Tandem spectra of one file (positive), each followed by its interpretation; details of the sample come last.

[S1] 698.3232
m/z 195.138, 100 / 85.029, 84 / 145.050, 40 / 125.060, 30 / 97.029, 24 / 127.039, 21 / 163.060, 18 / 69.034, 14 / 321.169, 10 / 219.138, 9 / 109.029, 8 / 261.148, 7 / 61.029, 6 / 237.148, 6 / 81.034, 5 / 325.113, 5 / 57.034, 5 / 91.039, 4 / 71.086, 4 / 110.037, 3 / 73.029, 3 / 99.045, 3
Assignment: Tentative composition C30H52NO17+. Likely class: Organooxygen compounds. Estimated probability 0.87. Energy setting: 27.5.
Peak assignments: 57.034: C3H5O+ | 61.029: C2H5O2+ | 69.034: C4H5O+ | 81.034: C5H5O+ | 85.029: C4H5O2+ | 91.039: C3H7O3+ | 97.029: C5H5O2+ | 109.029: C6H5O2+ | 125.060: C7H9O2+ | 127.039: C6H7O3+ | 145.050: C6H9O4+ | 163.060: C6H11O5+ | 195.138: C12H19O2+ | 219.138: C14H19O2+ | 237.148: C14H21O3+ | 261.148: C16H21O3+ | 321.169: C18H25O5+ | 325.113: C12H21O10+

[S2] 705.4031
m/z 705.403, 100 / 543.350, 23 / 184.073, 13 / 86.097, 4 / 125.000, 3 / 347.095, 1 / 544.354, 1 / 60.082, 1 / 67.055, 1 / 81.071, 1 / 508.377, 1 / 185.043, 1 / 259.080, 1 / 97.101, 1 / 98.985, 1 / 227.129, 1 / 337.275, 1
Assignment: Losses from the precursor: C6H10O5 to 543.350. Low-mass fragments fit 86.097 C5H12N+. Energy setting: 27.5.

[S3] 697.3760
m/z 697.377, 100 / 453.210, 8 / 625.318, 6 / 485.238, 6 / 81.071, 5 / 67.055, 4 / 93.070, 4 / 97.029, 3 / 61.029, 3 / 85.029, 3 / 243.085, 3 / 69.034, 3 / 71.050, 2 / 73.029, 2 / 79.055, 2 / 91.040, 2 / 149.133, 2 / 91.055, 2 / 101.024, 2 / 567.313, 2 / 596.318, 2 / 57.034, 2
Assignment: Tentative composition C34H58NaO13+. Estimated probability 0.56. Energy setting: 27.5.
Peak assignments: 57.034: C3H5O+ | 61.029: C2H5O2+ | 67.055: C5H7+ | 69.034: C4H5O+ | 71.050: C4H7O+ | 73.029: C3H5O2+ | 79.055: C6H7+ | 81.071: C6H9+ | 85.029: C4H5O2+ | 91.040: C3H7O3+ | 91.055: C7H7+ | 93.070: C7H9+ | 97.029: C5H5O2+ | 101.024: C4H5O3+ | 149.133: C11H17+ | 453.210: C21H34NaO9+ | 485.238: C24H37O10+ | 567.313: C28H48NaO10+ | 625.318: C30H50NaO12+ loss of C4H8O | 697.377: precursor

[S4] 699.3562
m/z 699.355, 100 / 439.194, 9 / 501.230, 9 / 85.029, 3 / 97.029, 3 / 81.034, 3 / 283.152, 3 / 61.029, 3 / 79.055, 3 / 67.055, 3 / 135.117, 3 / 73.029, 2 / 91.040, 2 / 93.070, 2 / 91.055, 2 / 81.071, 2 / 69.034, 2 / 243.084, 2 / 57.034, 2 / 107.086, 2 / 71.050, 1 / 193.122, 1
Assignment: Tentative composition C33H56NaO14+. Estimated probability 0.77. Energy setting: 27.5.
Peak assignments: 57.034: C3H5O+ | 61.029: C2H5O2+ | 67.055: C5H7+ | 69.034: C4H5O+ | 71.050: C4H7O+ | 73.029: C3H5O2+ | 79.055: C6H7+ | 81.034: C5H5O+ | 81.071: C6H9+ | 85.029: C4H5O2+ | 91.040: C3H7O3+ | 91.055: C7H7+ | 93.070: C7H9+ | 97.029: C5H5O2+ | 107.086: C8H11+ | 135.117: C10H15+ | 193.122: C12H17O2+ | 243.084: C9H16NaO6+ | 283.152: C13H24NaO5+ | 439.194: C20H32NaO9+ | 501.230: C22H38NaO11+ | 699.355: precursor

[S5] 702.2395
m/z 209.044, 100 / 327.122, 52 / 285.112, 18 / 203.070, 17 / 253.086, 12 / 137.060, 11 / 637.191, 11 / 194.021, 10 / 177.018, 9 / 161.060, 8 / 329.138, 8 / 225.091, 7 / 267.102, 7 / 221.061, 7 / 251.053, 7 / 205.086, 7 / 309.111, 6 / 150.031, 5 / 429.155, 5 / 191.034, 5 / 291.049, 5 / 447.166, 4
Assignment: Tentative composition C34H40NO15+. Estimated probability 0.60. Energy setting: 27.5.
Peak assignments: 137.060: C8H9O2+ | 161.060: C10H9O2+ | 177.018: C9H5O4+ | 191.034: C10H7O4+ | 194.021: C9H6O5+• | 203.070: C12H11O3+ | 205.086: C12H13O3+ | 209.044: C10H9O5+ | 225.091: C15H13O2+ | 253.086: C16H13O3+ | 267.102: C17H15O3+ | 285.112: C17H17O4+ | 291.049: C14H11O7+ | 309.111: C19H17O4+ | 327.122: C19H19O5+ | 329.138: C19H21O5+ | 429.155: C23H25O8+ | 447.166: C23H27O9+ | 637.191: C33H33O13+ loss of CH7NO2

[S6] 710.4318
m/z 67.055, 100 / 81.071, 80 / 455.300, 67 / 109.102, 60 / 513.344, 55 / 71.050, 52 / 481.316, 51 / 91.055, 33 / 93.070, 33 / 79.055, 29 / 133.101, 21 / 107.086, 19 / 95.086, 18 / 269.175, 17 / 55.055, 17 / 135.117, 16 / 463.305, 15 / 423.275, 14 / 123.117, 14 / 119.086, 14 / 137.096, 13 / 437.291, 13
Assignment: Low-mass fragments fit 137.096 C9H13O+, 135.117 C10H15+, 133.101 C10H13+, 123.117 C9H15+, 119.086 C9H11+, 109.102 C8H13+, 107.086 C8H11+, 95.086 C7H11+, 93.070 C7H9+, 91.055 C7H7+. Energy setting: 27.5.

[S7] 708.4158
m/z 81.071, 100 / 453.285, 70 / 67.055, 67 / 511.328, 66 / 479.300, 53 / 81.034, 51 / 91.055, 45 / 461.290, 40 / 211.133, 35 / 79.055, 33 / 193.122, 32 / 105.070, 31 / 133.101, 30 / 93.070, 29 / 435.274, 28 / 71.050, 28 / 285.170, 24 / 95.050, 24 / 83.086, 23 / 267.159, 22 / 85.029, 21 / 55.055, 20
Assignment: Likely formula C34H58O14 ([M+NH4]+, ion C34H62NO14+). Estimated probability 0.86. Energy setting: 27.5.
Peak assignments: 55.055: C4H7+ | 67.055: C5H7+ | 71.050: C4H7O+ | 79.055: C6H7+ | 81.034: C5H5O+ | 81.071: C6H9+ | 83.086: C6H11+ | 85.029: C4H5O2+ | 91.055: C7H7+ | 93.070: C7H9+ | 95.050: C6H7O+ | 105.070: C8H9+ | 133.101: C10H13+ | 193.122: C12H17O2+ | 211.133: C12H19O3+ | 267.159: C15H23O4+ | 285.170: C15H25O5+ | 453.285: C25H41O7+ | 511.328: C28H47O8+

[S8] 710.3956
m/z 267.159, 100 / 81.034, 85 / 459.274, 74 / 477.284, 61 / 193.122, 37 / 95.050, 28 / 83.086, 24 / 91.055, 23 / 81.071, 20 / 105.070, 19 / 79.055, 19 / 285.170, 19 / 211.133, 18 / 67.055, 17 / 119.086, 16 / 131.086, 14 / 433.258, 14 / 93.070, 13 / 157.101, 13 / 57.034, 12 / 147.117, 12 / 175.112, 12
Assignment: Low-mass fragments fit 157.101 C12H13+, 147.117 C11H15+, 131.086 C10H11+, 119.086 C9H11+, 105.070 C8H9+, 95.050 C6H7O+, 93.070 C7H9+, 91.055 C7H7+. Energy setting: 27.5.

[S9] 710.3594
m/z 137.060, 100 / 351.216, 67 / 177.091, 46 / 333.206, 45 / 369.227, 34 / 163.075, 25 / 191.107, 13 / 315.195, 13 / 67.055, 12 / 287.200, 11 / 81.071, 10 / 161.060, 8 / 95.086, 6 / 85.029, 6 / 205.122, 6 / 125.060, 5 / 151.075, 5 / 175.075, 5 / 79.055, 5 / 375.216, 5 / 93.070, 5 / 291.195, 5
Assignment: Tentative composition C32H56NO16+. Estimated probability 0.81. Energy setting: 27.5.
Peak assignments: 67.055: C5H7+ | 79.055: C6H7+ | 81.071: C6H9+ | 85.029: C4H5O2+ | 93.070: C7H9+ | 95.086: C7H11+ | 125.060: C7H9O2+ | 137.060: C8H9O2+ | 151.075: C9H11O2+ | 161.060: C10H9O2+ | 163.075: C10H11O2+ | 175.075: C11H11O2+ | 177.091: C11H13O2+ | 191.107: C12H15O2+ | 205.122: C13H17O2+ | 287.200: C19H27O2+ | 291.195: C18H27O3+ | 315.195: C20H27O3+ | 333.206: C20H29O4+ | 351.216: C20H31O5+ | 369.227: C20H33O6+ | 375.216: C22H31O5+

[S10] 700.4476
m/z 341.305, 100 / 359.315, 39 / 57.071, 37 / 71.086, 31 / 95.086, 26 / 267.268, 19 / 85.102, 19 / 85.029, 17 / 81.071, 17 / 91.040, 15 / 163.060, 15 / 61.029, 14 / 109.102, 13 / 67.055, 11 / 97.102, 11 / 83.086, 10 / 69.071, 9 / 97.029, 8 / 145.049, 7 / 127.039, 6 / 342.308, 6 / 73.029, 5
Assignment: Tentative composition C33H66NO14+. Energy setting: 27.5.
Peak assignments: 57.071: C4H9+ | 61.029: C2H5O2+ | 67.055: C5H7+ | 69.071: C5H9+ | 71.086: C5H11+ | 73.029: C3H5O2+ | 81.071: C6H9+ | 83.086: C6H11+ | 85.029: C4H5O2+ | 85.102: C6H13+ | 91.040: C3H7O3+ | 95.086: C7H11+ | 97.029: C5H5O2+ | 97.102: C7H13+ | 109.102: C8H13+ | 127.039: C6H7O3+ | 145.049: C6H9O4+ | 163.060: C6H11O5+ | 267.268: C18H35O+ | 341.305: C21H41O3+ | 359.315: C21H43O4+

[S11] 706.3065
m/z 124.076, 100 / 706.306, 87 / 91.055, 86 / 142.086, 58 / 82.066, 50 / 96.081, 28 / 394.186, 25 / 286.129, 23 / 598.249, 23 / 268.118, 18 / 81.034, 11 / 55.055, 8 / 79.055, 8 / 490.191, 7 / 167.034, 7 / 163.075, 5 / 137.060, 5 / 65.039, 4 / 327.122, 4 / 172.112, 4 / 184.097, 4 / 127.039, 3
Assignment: Tentative formulas, best first: C35H48NO14+ (score 0.41, explains 79%). Low-mass fragments fit 142.086 C7H12NO2+, 124.076 C7H10NO+, 96.081 C6H10N+, 91.055 C7H7+. Energy setting: 27.5.

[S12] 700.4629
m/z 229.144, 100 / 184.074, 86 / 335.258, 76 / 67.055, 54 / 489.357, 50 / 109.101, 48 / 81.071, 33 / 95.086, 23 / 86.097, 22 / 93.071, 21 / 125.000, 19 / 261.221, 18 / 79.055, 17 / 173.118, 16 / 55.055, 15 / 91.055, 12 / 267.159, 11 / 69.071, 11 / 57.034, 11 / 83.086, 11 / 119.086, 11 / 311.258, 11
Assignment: Low-mass fragments fit 119.086 C9H11+, 109.101 C8H13+, 95.086 C7H11+, 91.055 C7H7+, 86.097 C5H12N+. Energy setting: 27.5.

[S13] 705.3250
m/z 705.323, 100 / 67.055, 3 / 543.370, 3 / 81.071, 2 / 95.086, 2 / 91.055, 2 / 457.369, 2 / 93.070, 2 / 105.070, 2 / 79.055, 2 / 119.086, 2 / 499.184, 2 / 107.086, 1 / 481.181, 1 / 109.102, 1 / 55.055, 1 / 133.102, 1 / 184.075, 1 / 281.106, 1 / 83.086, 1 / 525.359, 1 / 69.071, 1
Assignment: Low-mass fragments fit 133.102 C10H13+, 119.086 C9H11+, 109.102 C8H13+, 105.070 C8H9+, 95.086 C7H11+, 93.070 C7H9+, 83.086 C6H11+. Energy setting: 27.5.

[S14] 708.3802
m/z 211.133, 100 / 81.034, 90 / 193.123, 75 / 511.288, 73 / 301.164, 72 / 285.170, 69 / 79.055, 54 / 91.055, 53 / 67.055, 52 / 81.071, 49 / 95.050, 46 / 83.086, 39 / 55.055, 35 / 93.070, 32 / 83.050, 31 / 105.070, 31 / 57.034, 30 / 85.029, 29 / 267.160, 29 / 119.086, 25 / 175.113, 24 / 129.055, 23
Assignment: Likely formula C33H54O15 ([M+NH4]+, ion C33H58NO15+). Estimated probability 0.88. Energy setting: 27.5.
Peak assignments: 55.055: C4H7+ | 57.034: C3H5O+ | 67.055: C5H7+ | 79.055: C6H7+ | 81.034: C5H5O+ | 81.071: C6H9+ | 83.050: C5H7O+ | 83.086: C6H11+ | 85.029: C4H5O2+ | 91.055: C7H7+ | 93.070: C7H9+ | 95.050: C6H7O+ | 105.070: C8H9+ | 119.086: C9H11+ | 129.055: C6H9O3+ | 175.113: C12H15O+ | 193.123: C12H17O2+ | 211.133: C12H19O3+ | 267.160: C15H23O4+ | 285.170: C15H25O5+ | 301.164: C15H25O6+

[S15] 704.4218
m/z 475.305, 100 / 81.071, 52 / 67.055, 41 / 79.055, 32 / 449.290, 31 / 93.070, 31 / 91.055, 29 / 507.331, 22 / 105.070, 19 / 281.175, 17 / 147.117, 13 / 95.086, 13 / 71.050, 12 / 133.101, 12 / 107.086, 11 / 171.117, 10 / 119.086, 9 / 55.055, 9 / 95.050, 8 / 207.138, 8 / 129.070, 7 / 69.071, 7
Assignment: The ion is C35H62NO13+. Estimated probability 0.93. Energy setting: 27.5.
Peak assignments: 55.055: C4H7+ | 67.055: C5H7+ | 69.071: C5H9+ | 71.050: C4H7O+ | 79.055: C6H7+ | 81.071: C6H9+ | 91.055: C7H7+ | 93.070: C7H9+ | 95.050: C6H7O+ | 95.086: C7H11+ | 105.070: C8H9+ | 107.086: C8H11+ | 119.086: C9H11+ | 129.070: C10H9+ | 133.101: C10H13+ | 147.117: C11H15+ | 171.117: C13H15+ | 207.138: C13H19O2+ | 281.175: C16H25O4+ | 449.290: C26H41O6+ | 507.331: C29H47O7+

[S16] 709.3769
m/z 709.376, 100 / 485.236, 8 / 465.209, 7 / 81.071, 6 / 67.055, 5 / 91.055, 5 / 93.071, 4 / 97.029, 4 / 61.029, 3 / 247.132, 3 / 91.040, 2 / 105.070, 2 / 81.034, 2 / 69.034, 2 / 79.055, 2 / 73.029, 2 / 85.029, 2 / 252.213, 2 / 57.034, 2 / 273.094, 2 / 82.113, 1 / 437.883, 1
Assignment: Tentative composition C35H58NaO13+. Estimated probability 0.57. Energy setting: 27.5.
Peak assignments: 57.034: C3H5O+ | 61.029: C2H5O2+ | 67.055: C5H7+ | 69.034: C4H5O+ | 73.029: C3H5O2+ | 79.055: C6H7+ | 81.034: C5H5O+ | 81.071: C6H9+ | 85.029: C4H5O2+ | 91.040: C3H7O3+ | 91.055: C7H7+ | 93.071: C7H9+ | 97.029: C5H5O2+ | 105.070: C8H9+ | 247.132: C13H20NaO3+ | 273.094: C10H18NaO7+ | 465.209: C22H34NaO9+ | 485.236: C22H38NaO10+ | 709.376: precursor

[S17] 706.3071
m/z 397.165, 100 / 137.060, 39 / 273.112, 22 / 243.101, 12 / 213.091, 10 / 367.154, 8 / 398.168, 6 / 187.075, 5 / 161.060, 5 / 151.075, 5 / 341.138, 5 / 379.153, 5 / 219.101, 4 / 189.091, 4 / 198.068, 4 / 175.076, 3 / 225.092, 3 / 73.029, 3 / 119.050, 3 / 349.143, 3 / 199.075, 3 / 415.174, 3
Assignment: Tentative formulas, best first: C35H48NO14+ (score 0.55, explains 93%). Top candidate: [M+NH4]+ of C35H44O14. Assuming C35H48NO14+: fragments: 397.165 C23H25O6+, 379.153 C23H23O5+, 367.154 C22H23O5+, 341.138 C20H21O5+, 273.112 C16H17O4+, 243.101 C15H15O3+, 213.091 C14H13O2+, 187.075 C12H11O2+, 161.060 C10H9O2+, 151.075 C9H11O2+, 137.060 C8H9O2+. Energy setting: 27.5.

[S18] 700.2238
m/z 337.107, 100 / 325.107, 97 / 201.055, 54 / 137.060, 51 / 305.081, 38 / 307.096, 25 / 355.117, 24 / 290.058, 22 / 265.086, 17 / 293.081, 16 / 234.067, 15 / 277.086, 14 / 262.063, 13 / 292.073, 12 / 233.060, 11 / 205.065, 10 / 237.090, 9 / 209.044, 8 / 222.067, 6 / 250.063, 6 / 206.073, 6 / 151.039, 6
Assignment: Tentative formulas, best first: C34H38NO15+ (score 0.74, explains 100%). Top candidate: [M+NH4]+ of C34H34O15. Assuming C34H38NO15+: assigned ions: 355.117 C20H19O6+, 337.107 C20H17O5+, 325.107 C19H17O5+, 307.096 C19H15O4+, 305.081 C19H13O4+, 293.081 C18H13O4+, 277.086 C18H13O3+, 265.086 C17H13O3+, 237.090 C16H13O2+, 233.060 C16H9O2+, 209.044 C10H9O5+, 205.065 C15H9O+, 201.055 C12H9O3+, 151.039 C8H7O3+, 137.060 C8H9O2+. Energy setting: 27.5.

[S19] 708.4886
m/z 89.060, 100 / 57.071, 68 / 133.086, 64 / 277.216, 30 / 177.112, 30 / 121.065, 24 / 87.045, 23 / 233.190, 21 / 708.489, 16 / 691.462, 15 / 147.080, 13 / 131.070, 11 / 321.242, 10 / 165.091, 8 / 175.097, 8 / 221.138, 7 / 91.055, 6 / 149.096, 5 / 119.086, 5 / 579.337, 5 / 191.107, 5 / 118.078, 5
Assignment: [M+NH4]+ of C36H66O12; best candidate, uncertain: Octoxynol-11, CC(C)(C)CC(C)(C)c1ccc(OCCOCCOCCOCCOCCOCCOCCOCCOCCOCCOCCO)cc1. Estimated probability 0.64. Energy setting: 27.5.
Peak assignments: 57.071: C4H9+ | 87.045: C4H7O2+ | 89.060: C4H9O2+ | 91.055: C7H7+ | 119.086: C9H11+ | 121.065: C8H9O+ | 131.070: C6H11O3+ | 133.086: C6H13O3+ | 147.080: C10H11O+ | 149.096: C10H13O+ | 165.091: C10H13O2+ | 175.097: C8H15O4+ | 177.112: C8H17O4+ | 191.107: C12H15O2+ | 221.138: C10H21O5+ | 233.190: C16H25O+ | 277.216: C18H29O2+ | 321.242: C20H33O3+ | 579.337: C28H51O12+ | 691.462: C36H67O12+ loss of NH3 | 708.489: precursor
Chance of each structure for C36H66O12 [M+NH4]+: Octoxynol-11, CC(C)(C)CC(C)(C)c1ccc(OCCOCCOCCOCCOCCOCCOCCOCCOCCOCCOCCO)cc1 0.64 | CCCCCCCCc1ccc(OCCOCCOCCOCCOCCOCCOCCOCCOCCOCCOCCO)cc1 0.03 | none of these 0.33

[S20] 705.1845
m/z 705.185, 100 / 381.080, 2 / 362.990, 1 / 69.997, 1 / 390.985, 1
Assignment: Tentative composition C27H38NaO20+. Estimated probability 0.86. Energy setting: 27.5.
Peak assignments: 381.080: C15H18NaO10+ | 390.985: C5H11O20+ | 705.185: precursor

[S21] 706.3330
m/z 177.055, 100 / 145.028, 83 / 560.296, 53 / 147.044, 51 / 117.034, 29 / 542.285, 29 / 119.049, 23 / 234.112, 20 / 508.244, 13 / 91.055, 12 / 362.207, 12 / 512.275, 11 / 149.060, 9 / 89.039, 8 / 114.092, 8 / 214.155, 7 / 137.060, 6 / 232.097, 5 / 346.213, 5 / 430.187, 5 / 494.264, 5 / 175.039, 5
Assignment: Tentative composition C38H48N3O10+. Estimated probability 0.60. Energy setting: 27.5.
Peak assignments: 89.039: C7H5+ | 91.055: C7H7+ | 114.092: C6H12NO+ | 117.034: C8H5O+ | 119.049: C8H7O+ | 137.060: C8H9O2+ | 145.028: C9H5O2+ | 147.044: C9H7O2+ | 149.060: C9H9O2+ | 175.039: C10H7O3+ | 177.055: C10H9O3+ | 214.155: C10H20N3O2+ | 232.097: C13H14NO3+ | 234.112: C13H16NO3+ | 346.213: C19H28N3O3+ | 362.207: C19H28N3O4+ | 430.187: C23H28NO7+ | 494.264: C28H36N3O5+ | 508.244: C28H34N3O6+ | 512.275: C28H38N3O6+ | 542.285: C29H40N3O7+ | 560.296: C29H42N3O8+

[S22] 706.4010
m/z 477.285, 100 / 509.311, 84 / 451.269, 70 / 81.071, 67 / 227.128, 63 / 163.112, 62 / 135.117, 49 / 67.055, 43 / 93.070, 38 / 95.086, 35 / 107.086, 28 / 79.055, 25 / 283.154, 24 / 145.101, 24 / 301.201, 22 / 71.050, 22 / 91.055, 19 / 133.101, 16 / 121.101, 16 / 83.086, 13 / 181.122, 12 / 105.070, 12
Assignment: The ion is C34H60NO14+. Estimated probability 0.98. Energy setting: 27.5.
Peak assignments: 67.055: C5H7+ | 71.050: C4H7O+ | 79.055: C6H7+ | 81.071: C6H9+ | 83.086: C6H11+ | 91.055: C7H7+ | 93.070: C7H9+ | 95.086: C7H11+ | 105.070: C8H9+ | 107.086: C8H11+ | 121.101: C9H13+ | 133.101: C10H13+ | 135.117: C10H15+ | 145.101: C11H13+ | 163.112: C11H15O+ | 181.122: C11H17O2+ | 227.128: C12H19O4+ | 283.154: C15H23O5+ | 301.201: C16H29O5+ | 451.269: C25H39O7+ | 509.311: C28H45O8+

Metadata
Species named by the depositors: Ardisia japonica
Mass spectrometer: Q Exactive
Project: Reference metabolome of Ardisia japonica, several tissues, redundant spectra removed
